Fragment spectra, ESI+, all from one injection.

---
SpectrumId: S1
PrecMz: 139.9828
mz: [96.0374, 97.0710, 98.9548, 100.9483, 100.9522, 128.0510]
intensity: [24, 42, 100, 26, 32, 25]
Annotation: Likely inorganic or metal-containing ion. A better scan would help confirm this. tR 14.1 min. Collision energy 15.

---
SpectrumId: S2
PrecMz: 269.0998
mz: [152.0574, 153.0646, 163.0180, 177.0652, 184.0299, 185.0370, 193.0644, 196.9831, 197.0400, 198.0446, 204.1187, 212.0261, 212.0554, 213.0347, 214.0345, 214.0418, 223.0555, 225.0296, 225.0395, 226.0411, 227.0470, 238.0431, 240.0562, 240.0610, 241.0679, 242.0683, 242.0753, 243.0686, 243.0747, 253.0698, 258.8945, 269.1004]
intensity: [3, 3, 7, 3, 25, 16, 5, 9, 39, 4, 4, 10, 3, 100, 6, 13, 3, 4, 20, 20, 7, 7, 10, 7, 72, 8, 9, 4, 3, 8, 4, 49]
assignment: [null, null, null, null, null, null, "C14H9O+", null, "C13H9S+", null, null, null, null, "C13H9OS+", null, null, null, null, null, null, null, null, null, null, "C15H13OS+", null, null, null, null, "C16H13OS+", null, "precursor"]
Annotation: [M+H]+ of C17H16OS; best candidate, uncertain: 2,4-Diethyl-thioxanthen-9-one, CCc1cc(CC)c2sc3ccccc3c(=O)c2c1. A better scan would help confirm this. tR 14.1 min. Collision energy 15.
Possible structures for C17H16OS [M+H]+ (probability): 2,4-Diethyl-thioxanthen-9-one, CCc1cc(CC)c2sc3ccccc3c(=O)c2c1, p=0.59; not listed, p=0.41

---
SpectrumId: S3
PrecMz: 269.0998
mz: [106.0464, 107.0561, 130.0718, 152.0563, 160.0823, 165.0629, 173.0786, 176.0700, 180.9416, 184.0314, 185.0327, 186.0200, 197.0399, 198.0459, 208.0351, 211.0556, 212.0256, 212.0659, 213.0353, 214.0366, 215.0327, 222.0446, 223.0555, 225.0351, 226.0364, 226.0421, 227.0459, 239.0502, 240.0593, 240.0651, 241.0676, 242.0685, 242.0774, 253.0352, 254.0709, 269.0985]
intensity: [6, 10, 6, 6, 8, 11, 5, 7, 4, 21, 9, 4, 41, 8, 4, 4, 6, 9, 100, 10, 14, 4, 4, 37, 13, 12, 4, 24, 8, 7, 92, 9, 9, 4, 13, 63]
assignment: [null, null, null, null, null, null, null, null, null, null, null, null, "C13H9S+", null, null, null, null, null, "C13H9OS+", null, null, null, null, "C14H9OS+", null, null, null, "C15H11OS+", null, null, "C15H13OS+", null, null, null, null, "precursor"]
Annotation: [M+H]+ of C17H16OS; best candidate, uncertain: 2,4-Diethyl-thioxanthen-9-one, CCc1cc(CC)c2sc3ccccc3c(=O)c2c1. A better scan would help confirm this. tR 14.1 min. Collision energy 15.
Possible structures for C17H16OS [M+H]+ (probability): 2,4-Diethyl-thioxanthen-9-one, CCc1cc(CC)c2sc3ccccc3c(=O)c2c1, p=0.50; 1,2-diethylthioxanthen-9-one, CCc1ccc2sc3ccccc3c(=O)c2c1CC, p=0.03; not listed, p=0.47

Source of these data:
Acquired on: Waters SYNAPT G2-S
